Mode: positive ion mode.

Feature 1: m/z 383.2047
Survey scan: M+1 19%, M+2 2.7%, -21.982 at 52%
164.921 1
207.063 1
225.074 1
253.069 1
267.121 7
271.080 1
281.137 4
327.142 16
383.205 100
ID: Likely Tributyl citrate, CCCCOC(=O)CC(O)(CC(=O)OCCCC)C(=O)OCCCC (C18H32O7, [M+Na]+). Class: Carboxylic acids and derivatives. Estimated probability 0.88. tR 235 s. CE 27.5.
Candidates for C18H32O7 [M+Na]+, with the chance of each: 88% Tributyl citrate, CCCCOC(=O)CC(O)(CC(=O)OCCCC)C(=O)OCCCC; 6% tris(2-methylpropyl) 2-hydroxypropane-1,2,3-tricarboxylate, CC(C)COC(=O)CC(O)(CC(=O)OCC(C)C)C(=O)OCC(C)C; 6% something else
Annotated peaks: m/z 383.205 C18H32NaO7+ precursor; m/z 327.142 C14H24NaO7+; m/z 281.137 C13H22NaO5+; m/z 271.080 C10H16NaO7+; m/z 267.121 C12H20NaO5+; m/z 225.074 C9H14NaO5+; m/z 207.063 C9H12NaO4+

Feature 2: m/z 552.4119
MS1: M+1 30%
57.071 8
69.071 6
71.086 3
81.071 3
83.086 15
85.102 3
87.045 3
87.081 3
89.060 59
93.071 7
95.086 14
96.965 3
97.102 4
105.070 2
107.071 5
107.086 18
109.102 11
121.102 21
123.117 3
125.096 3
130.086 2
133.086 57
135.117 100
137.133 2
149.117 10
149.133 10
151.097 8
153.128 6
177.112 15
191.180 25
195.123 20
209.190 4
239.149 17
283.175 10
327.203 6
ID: Tentative composition C28H58NO9+. Estimated probability 0.64. tR 227 s. CE 27.5.
Annotated peaks: m/z 327.203 C14H31O8+; m/z 239.149 C10H23O6+; m/z 209.190 C14H25O+; m/z 195.123 C8H19O5+; m/z 191.180 C14H23+; m/z 177.112 C8H17O4+; m/z 153.128 C10H17O+; m/z 151.097 C6H15O4+; m/z 133.086 C6H13O3+; m/z 109.102 C8H13+; m/z 107.086 C8H11+; m/z 107.071 C4H11O3+; m/z 95.086 C7H11+; m/z 93.071 C7H9+; m/z 89.060 C4H9O2+; m/z 83.086 C6H11+; m/z 69.071 C5H9+; m/z 57.071 C4H9+

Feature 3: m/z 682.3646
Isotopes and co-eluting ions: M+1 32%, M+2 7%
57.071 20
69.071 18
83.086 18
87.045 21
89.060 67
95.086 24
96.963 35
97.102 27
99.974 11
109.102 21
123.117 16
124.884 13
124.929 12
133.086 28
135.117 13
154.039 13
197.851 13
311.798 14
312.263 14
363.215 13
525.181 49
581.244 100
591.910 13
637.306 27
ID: Low-mass fragments fit 133.086 C6H13O3+, 109.102 C8H13+, 97.102 C7H13+, 95.086 C7H11+, 89.060 C4H9O2+, 87.045 C4H7O2+, 83.086 C6H11+, 69.071 C5H9+. tR 226 s. CE 27.5.

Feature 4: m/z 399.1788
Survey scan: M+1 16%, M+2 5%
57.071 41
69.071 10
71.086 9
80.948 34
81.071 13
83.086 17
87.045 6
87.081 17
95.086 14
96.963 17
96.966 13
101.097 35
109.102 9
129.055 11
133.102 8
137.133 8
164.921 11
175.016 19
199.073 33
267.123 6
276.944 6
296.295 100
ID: The ion is C18H32KO7+. Class: Carboxylic acids and derivatives. Another ion of the same compound would help confirm this. Estimated probability 0.97. tR 231 s. CE 27.5.
Annotated peaks: m/z 199.073 C8H16KO3+; m/z 175.016 C8H8KO2+; m/z 133.102 C10H13+; m/z 129.055 C6H9O3+; m/z 109.102 C8H13+; m/z 101.097 C6H13O+; m/z 95.086 C7H11+; m/z 87.081 C5H11O+; m/z 87.045 C4H7O2+; m/z 83.086 C6H11+; m/z 81.071 C6H9+; m/z 71.086 C5H11+; m/z 69.071 C5H9+; m/z 57.071 C4H9+

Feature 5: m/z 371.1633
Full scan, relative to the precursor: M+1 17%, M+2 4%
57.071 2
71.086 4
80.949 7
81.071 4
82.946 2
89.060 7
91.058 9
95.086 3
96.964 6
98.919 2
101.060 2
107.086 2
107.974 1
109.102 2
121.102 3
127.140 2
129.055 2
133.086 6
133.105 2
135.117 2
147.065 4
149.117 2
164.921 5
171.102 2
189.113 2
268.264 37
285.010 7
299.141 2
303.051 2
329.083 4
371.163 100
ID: Low-mass fragments fit 171.102 C9H15O3+, 133.086 C6H13O3+, 109.102 C8H13+, 101.060 C5H9O2+, 95.086 C7H11+, 89.060 C4H9O2+, 81.071 C6H9+, 71.086 C5H11+. tR 227 s. CE 27.5.

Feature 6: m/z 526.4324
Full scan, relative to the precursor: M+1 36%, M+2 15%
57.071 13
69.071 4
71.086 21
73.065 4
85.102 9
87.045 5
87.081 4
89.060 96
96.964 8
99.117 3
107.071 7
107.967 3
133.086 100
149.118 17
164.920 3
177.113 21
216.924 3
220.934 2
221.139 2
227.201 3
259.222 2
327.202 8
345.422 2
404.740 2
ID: Tentatively CCCCCCCCCCCCCOCCOCCOCCOCCOCCOCCOCCO or a related isomer (C27H56O8, [M+NH4]+). Estimated probability 0.68. tR 229 s. CE 27.5.
Candidates for C27H56O8 [M+NH4]+, with the chance of each: 68% CCCCCCCCCCCCCOCCOCCOCCOCCOCCOCCOCCO; 4% CC(C)CCCCCCCCCCOCCOCCOCCOCCOCCOCCOCCO; 28% something else
Annotated peaks: m/z 107.071 C4H11O3+; m/z 87.081 C5H11O+; m/z 87.045 C4H7O2+; m/z 85.102 C6H13+; m/z 73.065 C4H9O+; m/z 71.086 C5H11+; m/z 69.071 C5H9+; m/z 57.071 C4H9+

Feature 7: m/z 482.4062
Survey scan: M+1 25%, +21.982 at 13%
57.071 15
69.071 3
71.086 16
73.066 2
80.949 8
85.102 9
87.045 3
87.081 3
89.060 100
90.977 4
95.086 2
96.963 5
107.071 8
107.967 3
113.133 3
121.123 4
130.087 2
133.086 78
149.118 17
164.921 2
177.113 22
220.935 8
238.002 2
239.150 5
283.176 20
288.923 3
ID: Ion C25H56NO7+, likely [M+NH4]+ of C25H52O7; structure open. Class: Organooxygen compounds. Estimated probability 0.86. tR 231 s. CE 27.5.
Candidates for C25H52O7 [M+NH4]+, with the chance of each: 15% CCCCCCCCCCCCCOCCOCCOCCOCCOCCOCCO; 8% CCCCCCCCCCCC(C)OCCOCCOCCOCCOCCOCCO (in silico); 77% something else
Annotated peaks: m/z 283.176 C12H27O7+; m/z 239.150 C10H23O6+; m/z 107.071 C4H11O3+; m/z 85.102 C6H13+; m/z 71.086 C5H11+; m/z 57.071 C4H9+

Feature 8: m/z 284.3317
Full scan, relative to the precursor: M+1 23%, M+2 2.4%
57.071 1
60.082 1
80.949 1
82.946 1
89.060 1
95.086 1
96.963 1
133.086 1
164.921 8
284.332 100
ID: Tentative composition C19H42N+. This spectrum alone may not be enough to confirm it. tR 231 s. CE 27.5.

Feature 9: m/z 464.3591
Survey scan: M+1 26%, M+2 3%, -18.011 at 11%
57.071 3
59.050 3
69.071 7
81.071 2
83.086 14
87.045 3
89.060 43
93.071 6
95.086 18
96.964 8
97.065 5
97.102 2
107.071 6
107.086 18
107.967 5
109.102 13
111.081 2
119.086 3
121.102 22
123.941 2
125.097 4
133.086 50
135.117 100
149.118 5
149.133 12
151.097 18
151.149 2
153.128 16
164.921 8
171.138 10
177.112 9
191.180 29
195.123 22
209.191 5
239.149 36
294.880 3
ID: Tentative composition C24H50NO7+. This spectrum alone may not be enough to confirm it. Estimated probability 0.81. tR 230 s. CE 27.5.
Candidates for C24H46O7 [M+NH4]+, with the chance of each: 48% Tetraethylene glycol di(2-ethylhexanoate), CCCCC(CC)C(=O)OCCOCCOCCOCCOC(=O)C(CC)CCCC; 3% 2-[2-[2-(2-octanoyloxyethoxy)ethoxy]ethoxy]ethyl octanoate, CCCCCCCC(=O)OCCOCCOCCOCCOC(=O)CCCCCCC; 49% something else
Annotated peaks: m/z 239.149 C10H23O6+; m/z 209.191 C14H25O+; m/z 195.123 C8H19O5+; m/z 191.180 C14H23+; m/z 171.138 C10H19O2+; m/z 153.128 C10H17O+; m/z 151.097 C6H15O4+; m/z 109.102 C8H13+; m/z 107.086 C8H11+; m/z 107.071 C4H11O3+; m/z 97.065 C6H9O+; m/z 95.086 C7H11+; m/z 93.071 C7H9+; m/z 83.086 C6H11+; m/z 69.071 C5H9+

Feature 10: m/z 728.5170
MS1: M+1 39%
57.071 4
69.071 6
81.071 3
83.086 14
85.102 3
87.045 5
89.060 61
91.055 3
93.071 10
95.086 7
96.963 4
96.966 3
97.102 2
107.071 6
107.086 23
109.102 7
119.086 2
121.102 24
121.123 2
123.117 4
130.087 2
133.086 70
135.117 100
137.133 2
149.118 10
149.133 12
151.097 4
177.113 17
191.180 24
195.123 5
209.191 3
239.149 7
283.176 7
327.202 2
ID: Tentative composition C36H74NO13+. This spectrum alone may not be enough to confirm it. Estimated probability 0.81. tR 233 s. CE 27.5.
Candidates for C36H70O13 [M+NH4]+, with the chance of each: 12% CCCCCCCCCC(=O)OCCOCCOCCOCCOCCOCCOCCOCCOCCOCCOC(=O)CCCCC; 8% CCCCC(CC)C(=O)OCCOCCOCCOCCOCCOCCOCCOCCOCCOCCOC(=O)C(CC)CCCC; 4% CCCCCCCC(=O)OCCOCCOCCOCCOCCOCCOCCOCCOCCOCCOC(=O)C(CC)CCCC; 76% something else
Annotated peaks: m/z 283.176 C12H27O7+; m/z 239.149 C10H23O6+; m/z 195.123 C8H19O5+; m/z 191.180 C14H23+; m/z 177.113 C8H17O4+; m/z 133.086 C6H13O3+; m/z 109.102 C8H13+; m/z 107.086 C8H11+; m/z 107.071 C4H11O3+; m/z 95.086 C7H11+; m/z 93.071 C7H9+; m/z 89.060 C4H9O2+; m/z 87.045 C4H7O2+; m/z 83.086 C6H11+; m/z 69.071 C5H9+; m/z 57.071 C4H9+

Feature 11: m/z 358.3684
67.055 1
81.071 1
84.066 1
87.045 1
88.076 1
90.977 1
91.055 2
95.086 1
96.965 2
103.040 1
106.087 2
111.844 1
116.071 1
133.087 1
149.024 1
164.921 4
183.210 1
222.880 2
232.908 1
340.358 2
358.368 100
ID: The ion is C22H48NO2+. The spectrum may be mixed. tR 229 s. CE 27.5.

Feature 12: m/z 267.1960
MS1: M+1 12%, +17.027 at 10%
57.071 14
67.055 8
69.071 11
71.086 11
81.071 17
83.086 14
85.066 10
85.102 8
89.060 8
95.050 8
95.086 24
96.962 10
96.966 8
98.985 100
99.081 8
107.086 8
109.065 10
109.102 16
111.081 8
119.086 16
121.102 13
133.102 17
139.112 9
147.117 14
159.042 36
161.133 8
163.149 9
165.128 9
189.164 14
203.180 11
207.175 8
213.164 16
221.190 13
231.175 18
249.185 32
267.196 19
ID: The ion is C16H27O3+. Estimated probability 0.96. tR 235 s. CE 27.5.
Annotated peaks: m/z 267.196 C16H27O3+ precursor; m/z 249.185 C16H25O2+; m/z 231.175 C16H23O+; m/z 221.190 C15H25O+; m/z 213.164 C16H21+; m/z 207.175 C14H23O+; m/z 203.180 C15H23+; m/z 189.164 C14H21+; m/z 165.128 C11H17O+; m/z 163.149 C12H19+; m/z 161.133 C12H17+; m/z 147.117 C11H15+; m/z 139.112 C9H15O+; m/z 133.102 C10H13+; m/z 119.086 C9H11+; m/z 111.081 C7H11O+; m/z 109.102 C8H13+; m/z 109.065 C7H9O+; m/z 107.086 C8H11+; m/z 99.081 C6H11O+; m/z 95.086 C7H11+; m/z 95.050 C6H7O+; m/z 85.102 C6H13+; m/z 85.066 C5H9O+; m/z 83.086 C6H11+; m/z 81.071 C6H9+; m/z 71.086 C5H11+; m/z 69.071 C5H9+; m/z 67.055 C5H7+; m/z 57.071 C4H9+

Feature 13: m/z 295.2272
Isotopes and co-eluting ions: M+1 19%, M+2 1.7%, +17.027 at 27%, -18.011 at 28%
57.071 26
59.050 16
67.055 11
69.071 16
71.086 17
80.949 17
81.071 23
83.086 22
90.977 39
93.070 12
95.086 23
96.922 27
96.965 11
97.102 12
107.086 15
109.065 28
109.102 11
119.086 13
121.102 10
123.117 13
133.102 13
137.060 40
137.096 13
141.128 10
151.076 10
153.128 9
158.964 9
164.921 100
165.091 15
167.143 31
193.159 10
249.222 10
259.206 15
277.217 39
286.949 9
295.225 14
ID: The ion is C18H31O3+. Estimated probability 0.99. tR 229 s. CE 27.5.
Annotated peaks: m/z 295.225 C18H31O3+ precursor; m/z 277.217 C18H29O2+; m/z 249.222 C17H29O+; m/z 193.159 C13H21O+; m/z 167.143 C11H19O+; m/z 165.091 C10H13O2+; m/z 153.128 C10H17O+; m/z 151.076 C9H11O2+; m/z 141.128 C9H17O+; m/z 137.096 C9H13O+; m/z 137.060 C8H9O2+; m/z 133.102 C10H13+; m/z 119.086 C9H11+; m/z 109.102 C8H13+; m/z 109.065 C7H9O+; m/z 107.086 C8H11+; m/z 97.102 C7H13+; m/z 95.086 C7H11+; m/z 93.070 C7H9+; m/z 83.086 C6H11+; m/z 81.071 C6H9+; m/z 71.086 C5H11+; m/z 69.071 C5H9+; m/z 67.055 C5H7+; m/z 59.050 C3H7O+; m/z 57.071 C4H9+

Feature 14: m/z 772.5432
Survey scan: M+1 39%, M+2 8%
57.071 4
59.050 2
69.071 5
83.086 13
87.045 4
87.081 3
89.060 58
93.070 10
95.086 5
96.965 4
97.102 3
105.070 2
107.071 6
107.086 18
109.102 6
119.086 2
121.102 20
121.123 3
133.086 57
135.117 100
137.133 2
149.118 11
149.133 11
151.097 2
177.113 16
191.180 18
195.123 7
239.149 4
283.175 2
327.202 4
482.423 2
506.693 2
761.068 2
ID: Tentative composition C38H78NO14+. This spectrum alone may not be enough to confirm it. Estimated probability 0.80. tR 234 s. CE 27.5.
Annotated peaks: m/z 195.123 C8H19O5+; m/z 191.180 C14H23+; m/z 177.113 C8H17O4+; m/z 133.086 C6H13O3+; m/z 109.102 C8H13+; m/z 107.086 C8H11+; m/z 107.071 C4H11O3+; m/z 95.086 C7H11+; m/z 93.070 C7H9+; m/z 89.060 C4H9O2+; m/z 87.045 C4H7O2+; m/z 83.086 C6H11+; m/z 69.071 C5H9+; m/z 57.071 C4H9+

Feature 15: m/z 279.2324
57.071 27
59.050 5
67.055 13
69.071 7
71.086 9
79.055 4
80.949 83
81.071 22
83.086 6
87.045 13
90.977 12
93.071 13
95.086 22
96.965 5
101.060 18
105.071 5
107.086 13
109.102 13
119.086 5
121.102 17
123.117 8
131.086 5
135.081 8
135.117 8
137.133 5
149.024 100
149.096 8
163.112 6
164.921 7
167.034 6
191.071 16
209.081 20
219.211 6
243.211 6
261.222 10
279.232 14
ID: Tentative composition C18H31O2+. Much of the strong signal is not assigned to this ion. The spectrum may be mixed. tR 232 s. CE 27.5.

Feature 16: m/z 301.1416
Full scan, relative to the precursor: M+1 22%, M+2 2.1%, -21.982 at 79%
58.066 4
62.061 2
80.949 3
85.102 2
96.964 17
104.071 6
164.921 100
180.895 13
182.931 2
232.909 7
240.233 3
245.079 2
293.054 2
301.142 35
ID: The ion is C16H22NaO4+. Another ion of the same compound would help confirm this. Much of the strong signal is not assigned to this ion. tR 226 s. CE 27.5.

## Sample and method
Sample origin: Homo sapiens
Acquired on: Thermo Q Exactive Orbitrap
Preparation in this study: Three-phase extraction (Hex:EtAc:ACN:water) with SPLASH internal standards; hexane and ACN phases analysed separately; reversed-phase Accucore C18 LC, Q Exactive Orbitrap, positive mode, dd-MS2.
Clinical group: healthy
Extract: hexane phase (neutral lipids)
Material: adipose tissue
Sample: extraction phase: HEX; sample source: Abdominal WAT
Project: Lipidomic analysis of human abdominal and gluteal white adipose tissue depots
